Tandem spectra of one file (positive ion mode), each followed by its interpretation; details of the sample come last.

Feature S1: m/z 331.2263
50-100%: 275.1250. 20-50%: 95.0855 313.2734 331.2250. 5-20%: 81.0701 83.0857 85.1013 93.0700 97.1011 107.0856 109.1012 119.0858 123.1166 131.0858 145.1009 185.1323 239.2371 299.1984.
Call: Small ions: 131.0858 C10H11+, 123.1166 C9H15+, 119.0858 C9H11+, 109.1012 C8H13+, 107.0856 C8H11+, 97.1011 C7H13+, 95.0855 C7H11+, 93.0700 C7H9+, 85.1013 C6H13+, 83.0857 C6H11+, 81.0701 C6H9+. No formula scored well. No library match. Retention time: 10.6 min.

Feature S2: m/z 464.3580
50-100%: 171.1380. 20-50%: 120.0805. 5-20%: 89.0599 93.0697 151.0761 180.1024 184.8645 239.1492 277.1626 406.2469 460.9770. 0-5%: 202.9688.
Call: Small ions: 171.1380 C10H19O2+, 120.0805 C8H10N+, 93.0697 C7H9+, 89.0599 C4H9O2+. Commonly read as 120.0805 (phenylalanine immonium), though other structures fit. No formula scored well. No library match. Retention time: 11.1 min.

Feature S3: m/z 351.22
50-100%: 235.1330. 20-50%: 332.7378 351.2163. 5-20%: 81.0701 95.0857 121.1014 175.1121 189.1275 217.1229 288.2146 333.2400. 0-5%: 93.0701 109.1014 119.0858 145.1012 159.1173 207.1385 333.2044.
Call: Small ions: 121.1014 C9H13+, 95.0857 C7H11+, 81.0701 C6H9+. No formula scored well. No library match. Retention time: 8.6 min.

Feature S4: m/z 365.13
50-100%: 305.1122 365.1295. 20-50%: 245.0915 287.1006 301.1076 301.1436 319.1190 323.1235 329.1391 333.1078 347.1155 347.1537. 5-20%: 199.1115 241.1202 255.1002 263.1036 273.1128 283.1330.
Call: Probably not a sample metabolite as such: calcium adduct ion, CaC12H27N3O5S+. Retention time: 4.2 min.

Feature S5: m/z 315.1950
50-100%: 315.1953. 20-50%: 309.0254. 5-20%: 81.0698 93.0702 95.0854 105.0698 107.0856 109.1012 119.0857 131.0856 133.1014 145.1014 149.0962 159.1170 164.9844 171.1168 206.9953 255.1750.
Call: Small ions: 171.1168 C13H15+, 159.1170 C12H15+, 149.0962 C10H13O+, 131.0856 C10H11+, 119.0857 C9H11+, 109.1012 C8H13+, 107.0856 C8H11+, 105.0698 C8H9+, 95.0854 C7H11+, 93.0702 C7H9+, 81.0698 C6H9+. No formula scored well. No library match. Retention time: 10.6 min.

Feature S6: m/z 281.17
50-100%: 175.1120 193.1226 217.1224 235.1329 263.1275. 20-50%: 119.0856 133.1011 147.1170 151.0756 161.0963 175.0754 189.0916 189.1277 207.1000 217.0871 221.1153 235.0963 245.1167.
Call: Small ions: 147.1170 C11H15+, 119.0856 C9H11+. No formula scored well. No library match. Retention time: 4.9 min.

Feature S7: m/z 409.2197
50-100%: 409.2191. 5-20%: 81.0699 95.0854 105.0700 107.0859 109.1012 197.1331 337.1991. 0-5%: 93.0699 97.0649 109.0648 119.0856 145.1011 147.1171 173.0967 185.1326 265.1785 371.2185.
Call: Small ions: 147.1171 C11H15+, 119.0856 C9H11+, 109.1012 C8H13+, 109.0648 C7H9O+, 107.0859 C8H11+, 105.0700 C8H9+, 97.0649 C6H9O+, 95.0854 C7H11+, 93.0699 C7H9+, 81.0699 C6H9+. No formula scored well. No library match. Retention time: 10.6 min.

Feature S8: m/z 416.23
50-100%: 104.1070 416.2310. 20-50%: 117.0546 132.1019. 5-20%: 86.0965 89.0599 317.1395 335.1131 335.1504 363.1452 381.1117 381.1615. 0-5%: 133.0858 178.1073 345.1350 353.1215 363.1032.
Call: Small ions: 132.1019 C6H14NO2+, 117.0546 C5H9O3+, 104.1070 C5H14NO+, 89.0599 C4H9O2+, 86.0965 C5H12N+. Commonly read as 104.1070 (choline), though other structures fit. No formula scored well. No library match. Retention time: 4.3 min.

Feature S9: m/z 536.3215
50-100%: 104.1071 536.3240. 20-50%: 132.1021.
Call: Small ions: 132.1021 C6H14NO2+, 104.1071 C5H14NO+. Commonly read as 104.1071 (choline), though other structures fit. No formula scored well. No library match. Retention time: 8.3 min.

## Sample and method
Source given for the study: environmental samples
Instrument: Q Exactive
Extract: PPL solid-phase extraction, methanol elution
Material: seawater dissolved organic matter
Latitude and longitude as deposited: 34.85 N, 121.60 W
Method: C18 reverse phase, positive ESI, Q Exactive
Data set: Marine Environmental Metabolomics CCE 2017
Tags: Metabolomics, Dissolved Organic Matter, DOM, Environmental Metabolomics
